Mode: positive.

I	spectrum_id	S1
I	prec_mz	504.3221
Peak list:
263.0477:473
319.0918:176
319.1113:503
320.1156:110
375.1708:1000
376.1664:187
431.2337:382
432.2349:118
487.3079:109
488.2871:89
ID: Tentatively CC(C)(C)c1cc2c(c(C(C)(C)C)c1)OP(=O)(O)Oc1c(cc(C(C)(C)C)cc1C(C)(C)C)C2 (C29H43O4P, [M+NH4]+). Retention 109 s. Energy setting: 20.
Possible structures for C29H43O4P [M+NH4]+ (probability): CC(C)(C)c1cc2c(c(C(C)(C)C)c1)OP(=O)(O)Oc1c(cc(C(C)(C)C)cc1C(C)(C)C)C2 (0.59); none of these (0.41)

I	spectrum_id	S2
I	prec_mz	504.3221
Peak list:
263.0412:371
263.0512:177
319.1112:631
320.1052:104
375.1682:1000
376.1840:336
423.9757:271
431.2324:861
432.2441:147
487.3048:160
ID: Tentatively CC(C)(C)c1cc2c(c(C(C)(C)C)c1)OP(=O)(O)Oc1c(cc(C(C)(C)C)cc1C(C)(C)C)C2 (C29H43O4P, [M+NH4]+). Retention 109 s. Energy setting: 20.
Possible structures for C29H43O4P [M+NH4]+ (probability): CC(C)(C)c1cc2c(c(C(C)(C)C)c1)OP(=O)(O)Oc1c(cc(C(C)(C)C)cc1C(C)(C)C)C2 (0.59); none of these (0.41)

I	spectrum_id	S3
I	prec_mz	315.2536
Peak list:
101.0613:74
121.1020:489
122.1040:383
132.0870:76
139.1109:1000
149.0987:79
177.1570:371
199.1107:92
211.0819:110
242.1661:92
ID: Ion C18H35O4+, likely [M+H]+ of C18H34O4; structure open. Likely class: Fatty Acyls. Retention 136 s. Energy setting: 20.
Possible structures for C18H34O4 [M+H]+ (probability): Dibutyl sebacate, CCCCOC(=O)CCCCCCCCC(=O)OCCCC (0.33); 10-octoxy-10-oxodecanoic acid, CCCCCCCCOC(=O)CCCCCCCCC(=O)O (0.05); none of these (0.62)

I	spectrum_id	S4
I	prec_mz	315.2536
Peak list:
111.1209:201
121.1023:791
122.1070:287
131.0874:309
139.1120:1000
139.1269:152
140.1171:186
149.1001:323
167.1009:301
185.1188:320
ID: [M+H]+ of C18H34O4; a weak lead is Dibutyl sebacate, CCCCOC(=O)CCCCCCCCC(=O)OCCCC or something close to it. Retention 136 s. Energy setting: 20.
Possible structures for C18H34O4 [M+H]+ (probability): Dibutyl sebacate, CCCCOC(=O)CCCCCCCCC(=O)OCCCC (0.33); 10-octoxy-10-oxodecanoic acid, CCCCCCCCOC(=O)CCCCCCCCC(=O)O (0.05); none of these (0.62)

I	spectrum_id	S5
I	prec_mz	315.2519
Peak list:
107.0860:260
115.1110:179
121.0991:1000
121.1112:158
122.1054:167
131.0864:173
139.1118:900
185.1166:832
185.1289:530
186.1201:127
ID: The ion is C18H35O4+. Retention 137 s. Energy setting: 20.

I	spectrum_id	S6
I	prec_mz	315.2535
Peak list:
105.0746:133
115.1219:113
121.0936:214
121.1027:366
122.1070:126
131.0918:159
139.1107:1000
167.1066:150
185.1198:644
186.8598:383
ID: Tentatively Dibutyl sebacate, CCCCOC(=O)CCCCCCCCC(=O)OCCCC (C18H34O4, [M+H]+). Much of the strong signal is not assigned to this ion. Retention 138 s. Energy setting: 20.

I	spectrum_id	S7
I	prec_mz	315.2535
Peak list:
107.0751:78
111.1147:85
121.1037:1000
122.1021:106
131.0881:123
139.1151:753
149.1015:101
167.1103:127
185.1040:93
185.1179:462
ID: The ion is C18H35O4+. A better scan would help confirm this. Much of the strong signal is not assigned to this ion. Retention 138 s. Energy setting: 20.

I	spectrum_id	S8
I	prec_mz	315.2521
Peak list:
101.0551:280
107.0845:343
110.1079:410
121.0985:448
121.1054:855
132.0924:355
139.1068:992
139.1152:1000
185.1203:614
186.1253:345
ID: The ion is C18H35O4+. Much of the strong signal is not assigned to this ion. Retention 139 s. Energy setting: 20.

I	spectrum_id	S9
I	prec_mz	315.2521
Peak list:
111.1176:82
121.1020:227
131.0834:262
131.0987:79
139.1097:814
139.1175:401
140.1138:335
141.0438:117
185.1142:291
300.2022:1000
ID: The ion is C18H35O4+. A better scan would help confirm this. Much of the strong signal is not assigned to this ion. Retention 139 s. Energy setting: 20.

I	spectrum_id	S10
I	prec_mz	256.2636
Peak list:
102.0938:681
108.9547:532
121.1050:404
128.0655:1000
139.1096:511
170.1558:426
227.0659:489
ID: Best ion formula, uncertain: C16H34NO+. A better scan would help confirm this. Much of the strong signal is not assigned to this ion. Retention 141 s. Energy setting: 20.

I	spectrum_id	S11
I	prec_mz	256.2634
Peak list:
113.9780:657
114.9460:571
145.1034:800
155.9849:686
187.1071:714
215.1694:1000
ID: Best ion formula, uncertain: C16H34NO+. Much of the strong signal is not assigned to this ion. Retention 142 s. Energy setting: 20.

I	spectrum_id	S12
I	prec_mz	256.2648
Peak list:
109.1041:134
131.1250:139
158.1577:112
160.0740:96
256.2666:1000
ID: The ion is C16H34NO+. A better scan would help confirm this. Retention 142 s. Energy setting: 20.

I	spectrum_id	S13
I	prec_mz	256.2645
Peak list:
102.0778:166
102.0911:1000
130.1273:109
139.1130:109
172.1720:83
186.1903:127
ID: Best ion formula, uncertain: C16H34NO+. Retention 143 s. Energy setting: 20.
Possible structures for C16H33NO [M+H]+ (probability): N-undecylpentanamide, CCCCCCCCCCCNC(=O)CCCC (0.22); amylamine-C11:0, CCCCCCCCCCC(=O)NCCCCC (0.04); N-(9-methyldecyl)pentanamide, CCCCC(=O)NCCCCCCCCC(C)C (0.03); none of these (0.71)

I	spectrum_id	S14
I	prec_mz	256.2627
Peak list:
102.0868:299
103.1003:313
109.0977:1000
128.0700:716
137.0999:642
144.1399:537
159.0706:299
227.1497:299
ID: Best ion formula, uncertain: C16H34NO+. Much of the strong signal is not assigned to this ion. Retention 143 s. Energy setting: 20.

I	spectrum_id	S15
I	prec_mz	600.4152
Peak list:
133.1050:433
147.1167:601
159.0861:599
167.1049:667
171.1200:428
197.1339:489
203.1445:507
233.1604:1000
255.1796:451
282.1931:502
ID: No annotation. Retention 143 s. Energy setting: 20.

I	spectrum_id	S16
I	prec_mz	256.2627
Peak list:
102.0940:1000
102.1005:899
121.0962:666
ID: The ion is C16H34NO+. A better scan would help confirm this. Much of the strong signal is not assigned to this ion. Retention 144 s. Energy setting: 20.

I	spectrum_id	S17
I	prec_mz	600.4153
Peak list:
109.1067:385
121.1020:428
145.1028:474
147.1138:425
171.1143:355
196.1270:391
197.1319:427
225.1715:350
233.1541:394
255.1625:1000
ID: Small ions: 121.1020 C9H13+. Retention 145 s. Energy setting: 20.

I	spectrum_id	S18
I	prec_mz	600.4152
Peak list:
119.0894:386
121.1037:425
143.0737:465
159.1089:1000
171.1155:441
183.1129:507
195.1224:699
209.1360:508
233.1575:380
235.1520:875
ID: Not annotated. Retention 145 s. Energy setting: 20.

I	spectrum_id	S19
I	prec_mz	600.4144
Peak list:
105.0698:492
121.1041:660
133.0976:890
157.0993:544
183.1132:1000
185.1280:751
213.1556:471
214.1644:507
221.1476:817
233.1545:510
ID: Not annotated. Retention 149 s. Energy setting: 20.

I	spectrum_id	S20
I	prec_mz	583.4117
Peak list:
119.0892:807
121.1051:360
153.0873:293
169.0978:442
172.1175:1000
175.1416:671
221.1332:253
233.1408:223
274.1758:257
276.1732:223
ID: Best ion formula, uncertain: C40H55O3+. A better scan would help confirm this. Much of the strong signal is not assigned to this ion. Retention 149 s. Energy setting: 20.

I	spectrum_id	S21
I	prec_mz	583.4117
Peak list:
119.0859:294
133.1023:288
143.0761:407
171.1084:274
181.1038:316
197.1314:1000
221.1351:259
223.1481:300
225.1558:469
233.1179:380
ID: Best ion formula, uncertain: C40H55O3+. Retention 149 s. Energy setting: 20.

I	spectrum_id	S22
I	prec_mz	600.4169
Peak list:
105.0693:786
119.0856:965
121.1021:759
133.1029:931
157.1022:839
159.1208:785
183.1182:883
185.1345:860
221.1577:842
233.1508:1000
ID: Small ions: 121.1021 C9H13+. Retention 150 s. Energy setting: 20.

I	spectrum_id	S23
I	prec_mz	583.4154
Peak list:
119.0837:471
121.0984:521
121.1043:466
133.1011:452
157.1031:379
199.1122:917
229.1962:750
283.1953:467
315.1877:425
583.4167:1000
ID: Ion C40H55O3+, likely [M+H]+ of C40H54O3; structure open. A better scan would help confirm this. Retention 150 s. Energy setting: 20.
Possible structures (probability): violaxanthin, CC(C=CC=C(C)C=CC12OC1(C)CC(O)CC2(C)C)=CC=CC=C(C)C=CC=C(C)C=CC12OC1(C)CC(O)CC2(C)C as [M+H-H2O]+ (0.04); CC(C=CC=C(C)C=CC1=C(C)CC(O)CC1(C)C)=CC=CC=C(C)C=CC=C(C)C=CC1C(C)C(=O)C(=O)CC1(C)C as [M+H]+ (0.03); CC(C=CC=C(C)C=CC1=C(C)CC(O)CC1(C)C)=CC=CC=C(C)C=CC=C(C)C=CC12OC(CC1(C)C)C(=O)C2C as [M+H]+ (0.03); 7,8-Didehydrodeepoxysalmoxanthin/ Gobiusxanthin, CC(C#CC1=C(C)CC(O)CC1(C)C)=CC=CC(C)=CC=CC=C(C)C=CC=C(C)C=CC1(O)C(C)=CC(O)CC1(C)C as [M+H]+ (0.03); none of these (0.87)

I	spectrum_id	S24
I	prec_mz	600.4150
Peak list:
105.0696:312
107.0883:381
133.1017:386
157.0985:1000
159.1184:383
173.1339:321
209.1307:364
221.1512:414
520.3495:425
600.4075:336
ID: Unknown. Retention 151 s. Energy setting: 20.

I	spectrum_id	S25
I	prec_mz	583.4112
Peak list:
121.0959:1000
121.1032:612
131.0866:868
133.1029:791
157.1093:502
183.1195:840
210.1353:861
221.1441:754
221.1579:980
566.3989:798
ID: Best ion formula, uncertain: C40H55O3+. A better scan would help confirm this. Much of the strong signal is not assigned to this ion. Retention 152 s. Energy setting: 20.

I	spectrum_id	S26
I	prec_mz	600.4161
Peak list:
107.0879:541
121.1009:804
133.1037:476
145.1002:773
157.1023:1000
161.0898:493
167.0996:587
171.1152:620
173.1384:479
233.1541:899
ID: Unknown. Retention 152 s. Energy setting: 20.

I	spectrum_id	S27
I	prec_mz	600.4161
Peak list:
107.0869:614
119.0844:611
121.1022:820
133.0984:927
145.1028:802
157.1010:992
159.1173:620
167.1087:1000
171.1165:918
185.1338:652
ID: Small ions: 121.1022 C9H13+, 107.0869 C8H11+. Retention 152 s. Energy setting: 20.

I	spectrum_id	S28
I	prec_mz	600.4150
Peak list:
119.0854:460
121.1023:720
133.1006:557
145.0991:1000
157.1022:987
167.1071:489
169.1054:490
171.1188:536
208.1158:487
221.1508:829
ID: Small ions: 121.1023 C9H13+. Retention 154 s. Energy setting: 20.

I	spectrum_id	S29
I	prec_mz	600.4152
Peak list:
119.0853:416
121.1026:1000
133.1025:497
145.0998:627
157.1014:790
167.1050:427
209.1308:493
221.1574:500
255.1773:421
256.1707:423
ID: Small ions: 121.1026 C9H13+. Retention 155 s. Energy setting: 20.

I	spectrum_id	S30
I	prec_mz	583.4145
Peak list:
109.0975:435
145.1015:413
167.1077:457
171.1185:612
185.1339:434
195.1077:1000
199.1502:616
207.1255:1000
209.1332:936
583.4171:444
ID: Best ion formula, uncertain: C40H55O3+. Much of the strong signal is not assigned to this ion. Retention 155 s. Energy setting: 20.

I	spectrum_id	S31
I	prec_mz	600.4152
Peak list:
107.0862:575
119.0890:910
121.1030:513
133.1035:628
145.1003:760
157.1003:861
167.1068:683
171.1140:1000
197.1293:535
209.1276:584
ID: Small ions: 121.1030 C9H13+, 107.0862 C8H11+. Retention 155 s. Energy setting: 20.

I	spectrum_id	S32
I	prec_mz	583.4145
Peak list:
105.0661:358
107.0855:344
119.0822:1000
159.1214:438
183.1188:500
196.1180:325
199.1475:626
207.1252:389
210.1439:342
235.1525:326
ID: Best ion formula, uncertain: C40H55O3+. A better scan would help confirm this. Much of the strong signal is not assigned to this ion. Retention 155 s. Energy setting: 20.

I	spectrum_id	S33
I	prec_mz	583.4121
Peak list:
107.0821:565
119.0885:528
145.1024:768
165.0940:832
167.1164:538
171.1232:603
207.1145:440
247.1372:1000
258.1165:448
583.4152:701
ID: Best ion formula, uncertain: C40H55O3+. A better scan would help confirm this. Much of the strong signal is not assigned to this ion. Retention 156 s. Energy setting: 20.

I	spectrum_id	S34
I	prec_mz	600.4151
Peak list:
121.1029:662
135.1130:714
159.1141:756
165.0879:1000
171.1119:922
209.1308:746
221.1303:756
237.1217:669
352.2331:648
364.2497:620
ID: Small ions: 121.1029 C9H13+. Retention 156 s. Energy setting: 20.

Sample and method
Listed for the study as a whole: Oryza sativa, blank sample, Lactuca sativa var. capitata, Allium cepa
Instrument: Waters Xevo G2 Q-Tof
Run details: tissue: shoot system; organism: Houttuynia cordata
Study: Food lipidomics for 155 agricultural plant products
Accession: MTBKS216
